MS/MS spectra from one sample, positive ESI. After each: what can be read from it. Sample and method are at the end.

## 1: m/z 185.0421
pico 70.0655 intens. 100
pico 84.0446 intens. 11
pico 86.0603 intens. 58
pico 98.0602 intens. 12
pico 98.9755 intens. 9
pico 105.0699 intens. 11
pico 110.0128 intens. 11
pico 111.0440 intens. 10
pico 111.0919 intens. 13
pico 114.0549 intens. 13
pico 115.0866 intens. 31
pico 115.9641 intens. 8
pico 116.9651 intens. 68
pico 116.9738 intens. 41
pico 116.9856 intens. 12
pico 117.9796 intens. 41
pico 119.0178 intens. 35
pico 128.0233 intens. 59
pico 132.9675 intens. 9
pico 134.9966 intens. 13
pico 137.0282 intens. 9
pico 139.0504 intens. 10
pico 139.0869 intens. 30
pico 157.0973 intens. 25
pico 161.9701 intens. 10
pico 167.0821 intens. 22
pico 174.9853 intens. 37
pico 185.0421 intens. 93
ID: Fragments with one fitting formula: 139.0504 C6H7N2O2+. Formula: undetermined. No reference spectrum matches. It comes off at 5.4 min.

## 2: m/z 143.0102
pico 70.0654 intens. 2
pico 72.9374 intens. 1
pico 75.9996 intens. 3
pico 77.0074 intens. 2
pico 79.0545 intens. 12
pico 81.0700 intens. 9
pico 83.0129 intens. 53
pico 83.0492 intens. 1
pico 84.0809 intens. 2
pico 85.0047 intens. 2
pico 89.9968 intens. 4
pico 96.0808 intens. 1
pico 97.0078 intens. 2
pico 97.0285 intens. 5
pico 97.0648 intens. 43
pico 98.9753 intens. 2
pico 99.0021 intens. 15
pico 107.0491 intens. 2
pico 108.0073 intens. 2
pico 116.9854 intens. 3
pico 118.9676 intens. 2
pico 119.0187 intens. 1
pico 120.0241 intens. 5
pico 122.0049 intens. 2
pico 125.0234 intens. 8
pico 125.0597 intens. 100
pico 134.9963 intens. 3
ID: Ion formula probably C7H4NaO2+. This ion alone may not settle the call. Much of the strong signal is not assigned to this ion. It comes off at 5.0 min.

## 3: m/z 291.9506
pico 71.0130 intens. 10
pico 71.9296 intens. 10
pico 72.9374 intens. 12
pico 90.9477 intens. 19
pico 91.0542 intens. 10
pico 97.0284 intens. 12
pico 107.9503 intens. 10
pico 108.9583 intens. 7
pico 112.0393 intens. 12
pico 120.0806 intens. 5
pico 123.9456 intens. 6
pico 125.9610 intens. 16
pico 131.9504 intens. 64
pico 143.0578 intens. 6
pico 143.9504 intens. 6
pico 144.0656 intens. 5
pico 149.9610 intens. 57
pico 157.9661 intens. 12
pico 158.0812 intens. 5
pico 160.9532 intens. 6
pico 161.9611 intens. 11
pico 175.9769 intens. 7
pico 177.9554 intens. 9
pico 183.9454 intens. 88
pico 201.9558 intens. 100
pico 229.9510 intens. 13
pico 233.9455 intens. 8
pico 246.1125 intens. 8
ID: Likely inorganic or metal-containing ion. It comes off at 5.0 min.

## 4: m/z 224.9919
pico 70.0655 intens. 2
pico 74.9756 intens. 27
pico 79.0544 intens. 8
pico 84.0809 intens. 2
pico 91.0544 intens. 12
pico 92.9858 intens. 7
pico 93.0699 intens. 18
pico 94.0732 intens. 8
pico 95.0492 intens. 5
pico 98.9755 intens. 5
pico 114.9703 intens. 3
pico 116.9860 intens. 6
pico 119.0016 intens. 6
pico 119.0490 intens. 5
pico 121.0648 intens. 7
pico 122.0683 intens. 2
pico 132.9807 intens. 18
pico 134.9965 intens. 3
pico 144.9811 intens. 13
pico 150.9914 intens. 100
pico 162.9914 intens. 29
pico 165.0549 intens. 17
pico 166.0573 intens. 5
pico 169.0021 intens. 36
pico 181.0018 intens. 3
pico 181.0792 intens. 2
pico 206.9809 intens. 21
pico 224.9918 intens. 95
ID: Reads as calcium adduct ion (CaC4H9O8+). It comes off at 5.2 min.

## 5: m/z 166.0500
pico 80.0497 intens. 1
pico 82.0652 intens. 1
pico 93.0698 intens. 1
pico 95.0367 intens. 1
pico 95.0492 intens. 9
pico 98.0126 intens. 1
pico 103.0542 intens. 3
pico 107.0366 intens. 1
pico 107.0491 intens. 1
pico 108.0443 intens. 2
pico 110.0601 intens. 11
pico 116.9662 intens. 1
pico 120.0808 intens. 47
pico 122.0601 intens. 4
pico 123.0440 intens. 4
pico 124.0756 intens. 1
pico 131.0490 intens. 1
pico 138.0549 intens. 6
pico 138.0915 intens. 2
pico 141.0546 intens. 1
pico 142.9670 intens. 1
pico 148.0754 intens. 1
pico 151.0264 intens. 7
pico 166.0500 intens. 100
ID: Likely formula C8H7NO3 ([M+H]+, ion C8H8NO3+). It comes off at 5.1 min.

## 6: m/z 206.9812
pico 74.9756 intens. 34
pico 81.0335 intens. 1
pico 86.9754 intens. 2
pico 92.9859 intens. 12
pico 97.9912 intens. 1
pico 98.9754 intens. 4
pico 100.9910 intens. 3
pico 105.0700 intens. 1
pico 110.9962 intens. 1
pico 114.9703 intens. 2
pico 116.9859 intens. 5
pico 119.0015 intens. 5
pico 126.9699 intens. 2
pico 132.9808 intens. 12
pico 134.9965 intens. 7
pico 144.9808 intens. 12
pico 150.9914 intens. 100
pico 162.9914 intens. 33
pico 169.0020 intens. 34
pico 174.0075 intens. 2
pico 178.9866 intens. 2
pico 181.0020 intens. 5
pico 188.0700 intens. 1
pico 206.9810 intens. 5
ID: Reads as calcium adduct ion (CaC4H7O7+). It comes off at 4.9 min.

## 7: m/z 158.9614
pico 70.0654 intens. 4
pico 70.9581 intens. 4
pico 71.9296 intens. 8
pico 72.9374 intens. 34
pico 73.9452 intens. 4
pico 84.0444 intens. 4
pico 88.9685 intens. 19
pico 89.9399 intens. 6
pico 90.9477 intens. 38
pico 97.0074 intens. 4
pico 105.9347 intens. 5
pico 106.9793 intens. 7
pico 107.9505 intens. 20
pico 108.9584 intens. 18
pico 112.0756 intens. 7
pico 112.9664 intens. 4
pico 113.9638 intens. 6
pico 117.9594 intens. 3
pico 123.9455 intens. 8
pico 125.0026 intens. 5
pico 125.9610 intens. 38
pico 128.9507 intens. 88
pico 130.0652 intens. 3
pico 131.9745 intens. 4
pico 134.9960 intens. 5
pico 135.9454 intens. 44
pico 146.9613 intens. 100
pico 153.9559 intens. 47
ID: Likely inorganic or metal-containing ion. It comes off at 5.1 min.

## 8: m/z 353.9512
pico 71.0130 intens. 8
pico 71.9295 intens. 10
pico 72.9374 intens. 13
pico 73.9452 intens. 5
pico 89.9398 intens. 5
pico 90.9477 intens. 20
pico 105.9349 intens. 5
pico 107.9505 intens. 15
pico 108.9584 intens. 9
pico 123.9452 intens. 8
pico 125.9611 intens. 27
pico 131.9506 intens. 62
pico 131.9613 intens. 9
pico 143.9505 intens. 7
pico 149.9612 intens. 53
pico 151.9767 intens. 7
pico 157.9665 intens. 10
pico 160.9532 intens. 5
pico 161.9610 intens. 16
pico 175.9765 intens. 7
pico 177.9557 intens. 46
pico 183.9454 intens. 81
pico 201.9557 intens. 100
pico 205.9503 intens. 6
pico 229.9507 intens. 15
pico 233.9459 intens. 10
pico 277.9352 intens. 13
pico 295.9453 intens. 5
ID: Likely inorganic or metal-containing ion. It comes off at 5.0 min.

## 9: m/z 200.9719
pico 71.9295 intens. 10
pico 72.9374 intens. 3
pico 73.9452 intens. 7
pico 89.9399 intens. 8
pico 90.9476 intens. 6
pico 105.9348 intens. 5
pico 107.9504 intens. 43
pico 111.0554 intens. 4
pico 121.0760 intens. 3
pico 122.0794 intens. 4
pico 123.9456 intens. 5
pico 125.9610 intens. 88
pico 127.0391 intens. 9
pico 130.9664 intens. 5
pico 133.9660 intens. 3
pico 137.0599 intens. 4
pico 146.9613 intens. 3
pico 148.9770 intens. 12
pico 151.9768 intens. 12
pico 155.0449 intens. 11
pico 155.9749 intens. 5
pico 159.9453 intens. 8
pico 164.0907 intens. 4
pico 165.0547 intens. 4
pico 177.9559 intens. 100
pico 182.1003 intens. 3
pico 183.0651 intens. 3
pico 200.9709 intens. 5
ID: Likely inorganic or metal-containing ion. It comes off at 5.2 min.

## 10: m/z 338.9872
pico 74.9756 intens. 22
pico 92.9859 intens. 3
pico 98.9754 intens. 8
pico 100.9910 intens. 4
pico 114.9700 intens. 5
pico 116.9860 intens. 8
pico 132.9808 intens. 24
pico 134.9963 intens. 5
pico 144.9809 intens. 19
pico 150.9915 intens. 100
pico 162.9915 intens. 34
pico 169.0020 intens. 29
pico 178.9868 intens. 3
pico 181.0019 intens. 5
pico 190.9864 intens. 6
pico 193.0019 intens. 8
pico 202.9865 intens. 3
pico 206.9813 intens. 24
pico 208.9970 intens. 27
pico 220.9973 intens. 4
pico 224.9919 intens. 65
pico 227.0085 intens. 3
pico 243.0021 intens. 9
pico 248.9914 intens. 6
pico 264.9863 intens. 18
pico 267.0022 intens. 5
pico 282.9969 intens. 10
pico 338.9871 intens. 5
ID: Likely metal adduct ion. It comes off at 4.9 min.

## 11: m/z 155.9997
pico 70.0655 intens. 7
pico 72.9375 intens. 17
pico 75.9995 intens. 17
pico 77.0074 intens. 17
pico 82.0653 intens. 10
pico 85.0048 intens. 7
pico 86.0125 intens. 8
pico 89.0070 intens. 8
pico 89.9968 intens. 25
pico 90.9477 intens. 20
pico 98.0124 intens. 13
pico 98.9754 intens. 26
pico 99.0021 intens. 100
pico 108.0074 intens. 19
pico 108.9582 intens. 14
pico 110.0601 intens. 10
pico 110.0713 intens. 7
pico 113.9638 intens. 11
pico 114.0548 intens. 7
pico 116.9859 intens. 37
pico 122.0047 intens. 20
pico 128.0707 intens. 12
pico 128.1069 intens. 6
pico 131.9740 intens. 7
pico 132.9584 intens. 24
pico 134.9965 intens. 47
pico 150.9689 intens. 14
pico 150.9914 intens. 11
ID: Formula: undetermined. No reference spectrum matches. It comes off at 5.1 min.

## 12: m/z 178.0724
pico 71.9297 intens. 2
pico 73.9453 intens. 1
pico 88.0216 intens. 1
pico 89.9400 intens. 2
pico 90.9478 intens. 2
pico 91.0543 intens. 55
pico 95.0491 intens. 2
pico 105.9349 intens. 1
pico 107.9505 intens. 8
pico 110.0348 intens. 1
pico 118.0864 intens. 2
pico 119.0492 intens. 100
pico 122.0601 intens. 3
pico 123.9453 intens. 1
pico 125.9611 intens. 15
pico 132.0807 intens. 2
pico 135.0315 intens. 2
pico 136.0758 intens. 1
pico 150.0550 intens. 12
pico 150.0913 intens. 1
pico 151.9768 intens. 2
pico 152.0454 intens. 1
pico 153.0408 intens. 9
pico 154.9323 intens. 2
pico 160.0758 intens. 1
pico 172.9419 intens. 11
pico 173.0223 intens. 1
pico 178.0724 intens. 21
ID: The ion is C7H8N5O+. May be an in-source fragment. It comes off at 5.4 min.

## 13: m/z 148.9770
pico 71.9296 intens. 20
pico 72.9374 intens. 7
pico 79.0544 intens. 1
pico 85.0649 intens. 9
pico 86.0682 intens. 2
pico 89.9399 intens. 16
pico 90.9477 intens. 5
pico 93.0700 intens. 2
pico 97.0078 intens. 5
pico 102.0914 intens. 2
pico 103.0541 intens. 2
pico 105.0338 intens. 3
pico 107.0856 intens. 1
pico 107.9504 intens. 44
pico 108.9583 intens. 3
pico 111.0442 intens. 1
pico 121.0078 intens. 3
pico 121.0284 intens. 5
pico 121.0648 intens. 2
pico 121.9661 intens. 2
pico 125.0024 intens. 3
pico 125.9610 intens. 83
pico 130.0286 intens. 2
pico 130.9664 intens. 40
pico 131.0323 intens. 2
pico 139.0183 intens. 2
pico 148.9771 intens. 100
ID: Reads as iron adduct ion (FeC2H7NO3+). It comes off at 5.3 min.

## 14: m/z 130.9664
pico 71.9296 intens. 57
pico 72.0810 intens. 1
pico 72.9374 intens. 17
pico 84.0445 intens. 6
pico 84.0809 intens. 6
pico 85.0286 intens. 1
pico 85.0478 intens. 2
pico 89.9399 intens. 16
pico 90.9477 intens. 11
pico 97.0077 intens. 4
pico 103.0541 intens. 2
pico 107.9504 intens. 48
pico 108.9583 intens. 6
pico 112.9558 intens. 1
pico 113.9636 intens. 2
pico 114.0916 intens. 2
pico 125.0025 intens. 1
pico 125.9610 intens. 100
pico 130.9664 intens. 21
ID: Likely inorganic or metal-containing ion. It comes off at 5.3 min.

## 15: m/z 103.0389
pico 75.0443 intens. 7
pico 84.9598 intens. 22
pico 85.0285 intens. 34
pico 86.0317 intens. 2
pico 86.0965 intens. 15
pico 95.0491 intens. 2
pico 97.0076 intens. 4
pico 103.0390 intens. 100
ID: Neutral losses: H2O to 85.0285, CO to 75.0443. Fragments with one fitting formula: 85.0285 C4H5O2+, 75.0443 C3H7O2+. Formula: undetermined. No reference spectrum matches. It comes off at 4.9 min.

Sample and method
Sample origin: Penicillium
Instrument: Q Exactive
Preparation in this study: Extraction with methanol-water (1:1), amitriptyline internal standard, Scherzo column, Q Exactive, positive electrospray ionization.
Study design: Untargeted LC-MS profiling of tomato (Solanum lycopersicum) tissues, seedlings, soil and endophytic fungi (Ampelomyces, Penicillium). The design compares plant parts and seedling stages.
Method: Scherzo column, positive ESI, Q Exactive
Extract: methanol-water (1:1)
Material: fungal Filtrate
Data set: Tomato Endophyte Positive Mode
